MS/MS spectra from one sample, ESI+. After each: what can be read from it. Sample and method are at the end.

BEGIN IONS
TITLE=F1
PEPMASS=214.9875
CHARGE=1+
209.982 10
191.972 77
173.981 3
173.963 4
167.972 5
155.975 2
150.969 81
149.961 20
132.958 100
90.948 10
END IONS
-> Reads as inorganic or metal-containing ion. Estimated probability 0.80. Retention 1023 s.

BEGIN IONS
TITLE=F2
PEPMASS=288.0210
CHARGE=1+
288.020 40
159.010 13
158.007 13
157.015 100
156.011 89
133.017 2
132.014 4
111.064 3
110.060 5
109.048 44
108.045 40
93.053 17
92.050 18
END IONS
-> Tentatively Cc1onc(NS(=O)(=O)c2ccc(N)cc2)c1Cl (C10H10ClN3O3S, [M+H]+). Estimated probability 0.65. Retention 391 s.
Peaks: 92.050 C6H6N+; 108.045 C6H6NO+; 110.060 C6H8NO+; 156.011 C6H6NO2S+; 159.010 C4H5N3O2S+•; 288.020 C10H11ClN3O3S+ (precursor)
Structure candidates for C10H10ClN3O3S [M+H]+, most likely first: Cc1onc(NS(=O)(=O)c2ccc(N)cc2)c1Cl: 0.65; not listed: 0.35

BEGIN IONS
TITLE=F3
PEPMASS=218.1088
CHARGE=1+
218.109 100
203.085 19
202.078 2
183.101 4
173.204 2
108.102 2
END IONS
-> Ion formula probably C12H13FN3+. Estimated probability 0.58. Retention 486 s.
Peaks: 202.078 C11H9FN3+ (CH4 lost); 203.085 C11H10FN3+•; 218.109 C12H13FN3+ (precursor)

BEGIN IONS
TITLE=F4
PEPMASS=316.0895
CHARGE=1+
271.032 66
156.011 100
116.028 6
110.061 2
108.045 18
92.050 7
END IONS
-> Precursor loses C2H7N to 271.032. Fragments with one fitting formula: 108.045 C6H6NO+, 92.050 C6H6N+. Retention 346 s.

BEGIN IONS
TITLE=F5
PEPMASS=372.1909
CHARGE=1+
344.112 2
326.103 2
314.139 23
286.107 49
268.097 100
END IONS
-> Tentative formulas, best first: C20H26N3O4+ (score 0.17, explains 88%). Retention 687 s.

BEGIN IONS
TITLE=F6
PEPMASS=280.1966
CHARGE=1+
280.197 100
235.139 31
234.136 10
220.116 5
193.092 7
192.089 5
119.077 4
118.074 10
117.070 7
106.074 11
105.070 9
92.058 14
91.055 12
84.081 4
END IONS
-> Ion formula probably C20H24N+. The selected precursor is its M+2 isotope peak. Retention 487 s.

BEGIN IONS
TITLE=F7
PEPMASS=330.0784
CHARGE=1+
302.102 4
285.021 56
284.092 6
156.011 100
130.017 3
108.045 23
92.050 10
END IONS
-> Precursor loses C2H7N to 285.021. Tentative formulas, best first: C9H20N3O6S2+ (score 0.51, explains 94%). Top candidate: [M+H]+ of C9H19N3O6S2. Under C9H20N3O6S2+: fragment formulas: 285.021 C7H13N2O6S2+, 284.092 C8H18N3O6S+, 156.011 C6H6NO2S+, 108.045 C6H6NO+, 92.050 C6H6N+. Retention 390 s.

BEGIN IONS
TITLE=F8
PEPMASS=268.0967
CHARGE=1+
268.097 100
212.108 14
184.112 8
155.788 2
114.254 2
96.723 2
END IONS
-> The ion is C16H14NO3+. Likely class: Coumarins and derivatives. Estimated probability 0.95. Retention 733 s.
Peaks: 184.112 C13H14N+ (C3O3 lost); 212.108 C14H14NO+ (C2O2 lost); 268.097 C16H14NO3+ (precursor)
Structure candidates, most likely first: Coumarin 343, O=C(O)c1cc2cc3c4c(c2oc1=O)CCCN4CCC3 as [M+H-H2O]+: 0.30; Cc1cc(=O)oc2c1c(=O)n1c3c(cccc23)CCC1 as [M+H]+: 0.08; not listed: 0.62

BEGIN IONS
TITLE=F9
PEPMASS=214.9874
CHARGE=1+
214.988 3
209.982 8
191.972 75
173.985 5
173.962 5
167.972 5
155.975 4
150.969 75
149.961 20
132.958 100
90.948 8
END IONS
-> Reads as inorganic or metal-containing ion. Estimated probability 0.80. Retention 959 s.

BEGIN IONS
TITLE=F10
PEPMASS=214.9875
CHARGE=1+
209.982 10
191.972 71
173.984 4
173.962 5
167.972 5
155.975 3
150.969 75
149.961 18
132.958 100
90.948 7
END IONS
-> Reads as inorganic or metal-containing ion. Estimated probability 0.80. Retention 1055 s.

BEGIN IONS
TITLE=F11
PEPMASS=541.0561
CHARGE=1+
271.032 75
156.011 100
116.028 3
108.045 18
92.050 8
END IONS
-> Possibly a dimer of the ion at 271.032. Fragments with one fitting formula: 108.045 C6H6NO+, 92.050 C6H6N+. Retention 347 s.

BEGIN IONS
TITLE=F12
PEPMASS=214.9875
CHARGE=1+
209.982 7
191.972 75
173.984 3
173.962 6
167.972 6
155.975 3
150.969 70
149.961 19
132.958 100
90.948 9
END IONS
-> Reads as inorganic or metal-containing ion. Estimated probability 0.80. Retention 991 s.

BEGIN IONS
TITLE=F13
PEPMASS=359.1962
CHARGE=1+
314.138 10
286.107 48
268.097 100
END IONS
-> Ion formula probably C20H27N2O4+. Some main peaks are unassigned, so the spectrum may be mixed. Retention 698 s.

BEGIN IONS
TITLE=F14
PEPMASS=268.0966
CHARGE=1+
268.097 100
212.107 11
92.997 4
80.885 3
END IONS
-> The ion is C16H14NO3+. Estimated probability 0.96. Retention 373 s.
Peaks: 212.107 C14H14NO+ (C2O2 lost); 268.097 C16H14NO3+ (precursor)
Structure candidates for C16H15NO4 [M+H-H2O]+, most likely first: Coumarin 343, O=C(O)c1cc2cc3c4c(c2oc1=O)CCCN4CCC3: 0.30; not listed: 0.70

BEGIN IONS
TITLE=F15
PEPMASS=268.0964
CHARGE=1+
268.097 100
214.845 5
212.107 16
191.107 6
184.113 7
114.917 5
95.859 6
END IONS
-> Ion formula probably C16H14NO3+. Likely class: Coumarins and derivatives. Estimated probability 0.89. Retention 394 s.
Peaks: 184.113 C13H14N+ (C3O3 lost); 212.107 C14H14NO+ (C2O2 lost); 268.097 C16H14NO3+ (precursor)
Structure candidates for C16H15NO4 [M+H-H2O]+, most likely first: Coumarin 343, O=C(O)c1cc2cc3c4c(c2oc1=O)CCCN4CCC3: 0.30; not listed: 0.70

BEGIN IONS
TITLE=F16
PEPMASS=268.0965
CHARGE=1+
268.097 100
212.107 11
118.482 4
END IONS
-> Ion formula probably C16H14NO3+. This scan alone may not settle the call. Estimated probability 0.87. Retention 389 s.
Peaks: 212.107 C14H14NO+ (C2O2 lost); 268.097 C16H14NO3+ (precursor)
Structure candidates for C16H15NO4 [M+H-H2O]+, most likely first: Coumarin 343, O=C(O)c1cc2cc3c4c(c2oc1=O)CCCN4CCC3: 0.30; not listed: 0.70

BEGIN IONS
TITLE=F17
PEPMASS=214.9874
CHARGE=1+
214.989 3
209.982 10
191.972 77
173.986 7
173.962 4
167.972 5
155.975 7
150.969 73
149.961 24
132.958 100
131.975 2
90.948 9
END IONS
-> Reads as inorganic or metal-containing ion. Estimated probability 0.80. Retention 937 s.

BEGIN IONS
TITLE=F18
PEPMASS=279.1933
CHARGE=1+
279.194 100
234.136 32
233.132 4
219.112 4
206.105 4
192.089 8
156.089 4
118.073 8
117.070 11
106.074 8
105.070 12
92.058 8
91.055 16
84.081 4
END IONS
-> Ion formula probably C20H24N+. The selected precursor is its M+1 isotope peak. Retention 492 s.

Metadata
Acquired on: Q Exactive
Sample: run type: pooled QC
Data set: Siderophore Standard Mixture with mixed metal additions (Cu,Zn,Fe,Ni,Co,Mn)
Tags: metal addition, siderophore, ionophore, copper, iron, zinc
Accession: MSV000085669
